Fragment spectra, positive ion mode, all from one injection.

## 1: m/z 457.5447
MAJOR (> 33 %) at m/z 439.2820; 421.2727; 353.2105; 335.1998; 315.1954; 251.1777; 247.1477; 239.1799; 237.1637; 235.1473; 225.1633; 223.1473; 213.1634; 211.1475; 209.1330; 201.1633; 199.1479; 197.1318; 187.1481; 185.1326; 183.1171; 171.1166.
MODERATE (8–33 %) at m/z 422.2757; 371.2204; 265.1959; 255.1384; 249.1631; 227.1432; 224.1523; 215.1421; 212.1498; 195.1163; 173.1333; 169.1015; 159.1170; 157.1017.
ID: Fragments with one fitting formula: 173.1333 C13H17+, 171.1166 C13H15+, 169.1015 C13H13+, 159.1170 C12H15+, 157.1017 C12H13+. Retention 13.3 min.

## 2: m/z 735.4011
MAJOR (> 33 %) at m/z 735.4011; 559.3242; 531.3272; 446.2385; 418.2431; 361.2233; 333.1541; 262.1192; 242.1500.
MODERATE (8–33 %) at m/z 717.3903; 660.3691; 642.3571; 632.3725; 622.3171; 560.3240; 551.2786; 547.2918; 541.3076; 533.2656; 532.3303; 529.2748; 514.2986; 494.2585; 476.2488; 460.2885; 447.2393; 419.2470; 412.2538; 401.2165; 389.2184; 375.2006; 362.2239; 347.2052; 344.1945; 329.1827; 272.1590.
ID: Neutral losses: H2O to 717.3903, C2H5NO2 to 660.3691. Retention 5.1 min.

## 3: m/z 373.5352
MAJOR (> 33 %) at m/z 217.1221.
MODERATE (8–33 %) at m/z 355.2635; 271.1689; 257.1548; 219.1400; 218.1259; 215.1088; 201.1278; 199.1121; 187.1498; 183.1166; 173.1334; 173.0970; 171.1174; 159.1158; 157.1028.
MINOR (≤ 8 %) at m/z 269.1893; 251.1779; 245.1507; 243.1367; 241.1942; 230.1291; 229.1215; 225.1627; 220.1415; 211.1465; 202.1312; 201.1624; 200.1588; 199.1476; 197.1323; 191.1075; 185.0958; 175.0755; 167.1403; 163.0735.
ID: Fragments with one fitting formula: 173.1334 C13H17+, 171.1174 C13H15+. Retention 16.1 min.

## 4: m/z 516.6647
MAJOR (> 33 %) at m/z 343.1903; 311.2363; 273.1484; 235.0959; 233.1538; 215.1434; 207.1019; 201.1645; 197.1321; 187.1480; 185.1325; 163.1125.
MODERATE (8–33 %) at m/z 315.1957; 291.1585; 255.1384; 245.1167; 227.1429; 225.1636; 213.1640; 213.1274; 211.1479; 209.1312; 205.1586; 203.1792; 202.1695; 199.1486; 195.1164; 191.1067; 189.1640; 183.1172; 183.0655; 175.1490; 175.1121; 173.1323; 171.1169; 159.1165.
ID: Fragments with one fitting formula: 173.1323 C13H17+, 171.1169 C13H15+, 163.1125 C11H15O+, 159.1165 C12H15+. Retention 11.2 min.

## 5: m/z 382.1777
MAJOR (> 33 %) at m/z 236.1102 [C13H18NOS+].
MODERATE (8–33 %) at m/z 250.1256 [C14H20NOS+]; 237.1128.
MINOR (≤ 8 %) at m/z 293.1332 [C15H21N2O2S+ loss of C3H7NO2]; 238.1109 [C9H20NO4S+].
ID: Likely Lipothiazole B, CCCCCCCc1nc(C=CC(=O)NCC(=O)NC(C)C(=O)O)cs1 or a close isomer (C18H27N3O4S, [M+H]+). Class: Carboxylic acids and derivatives. Retention 9.9 min.
Ranked candidates for C18H27N3O4S [M+H]+: Lipothiazole B, CCCCCCCc1nc(C=CC(=O)NCC(=O)NC(C)C(=O)O)cs1 (0.21); none of these (0.79)

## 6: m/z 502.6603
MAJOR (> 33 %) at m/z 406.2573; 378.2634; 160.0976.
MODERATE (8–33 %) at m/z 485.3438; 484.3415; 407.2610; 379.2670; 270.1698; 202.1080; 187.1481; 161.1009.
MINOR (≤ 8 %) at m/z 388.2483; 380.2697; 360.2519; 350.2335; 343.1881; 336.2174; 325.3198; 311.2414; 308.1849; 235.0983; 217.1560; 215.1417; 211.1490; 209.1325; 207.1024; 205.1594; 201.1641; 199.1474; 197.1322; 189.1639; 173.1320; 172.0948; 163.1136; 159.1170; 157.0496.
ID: Fragments with one fitting formula: 173.1320 C13H17+, 160.0976 C7H14NO3+. Retention 11.0 min.

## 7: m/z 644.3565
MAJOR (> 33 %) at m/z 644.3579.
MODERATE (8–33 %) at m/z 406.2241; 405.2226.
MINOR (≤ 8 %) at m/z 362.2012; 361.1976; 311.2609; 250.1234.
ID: Tentative formulas, best first: C39H50NO7+ (100% of fragment height). Retention 12.6 min.

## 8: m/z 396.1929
MAJOR (> 33 %) at m/z 250.1255 [C14H20NOS+].
MODERATE (8–33 %) at m/z 300.1967 [C19H26NO2+ loss of H4N2O2S]; 251.1287.
MINOR (≤ 8 %) at m/z 267.1943 [C16H27O3+]; 250.0437; 236.1096 [C13H18NOS+]; 166.0293.
ID: Ion C19H30N3O4S+, likely [M+H]+ of C19H29N3O4S; structure open. Class: Carboxylic acids and derivatives. Retention 10.4 min.

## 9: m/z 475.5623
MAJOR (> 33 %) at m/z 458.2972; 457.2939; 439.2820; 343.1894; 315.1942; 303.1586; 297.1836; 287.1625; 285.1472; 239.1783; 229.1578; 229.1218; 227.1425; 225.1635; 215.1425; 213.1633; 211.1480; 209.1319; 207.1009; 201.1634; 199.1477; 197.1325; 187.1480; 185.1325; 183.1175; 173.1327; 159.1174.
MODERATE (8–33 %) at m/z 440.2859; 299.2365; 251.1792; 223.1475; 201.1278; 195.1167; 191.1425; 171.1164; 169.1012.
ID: Fragments with one fitting formula: 173.1327 C13H17+, 171.1164 C13H15+, 169.1012 C13H13+, 159.1174 C12H15+. Retention 13.3 min.

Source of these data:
Source: Sorangium cellulosum
Acquired on: maXis 4G
Strain: So ceGT47
Extract: culture extract
Method: SPL-MS2
Medium: P medium
Dataset: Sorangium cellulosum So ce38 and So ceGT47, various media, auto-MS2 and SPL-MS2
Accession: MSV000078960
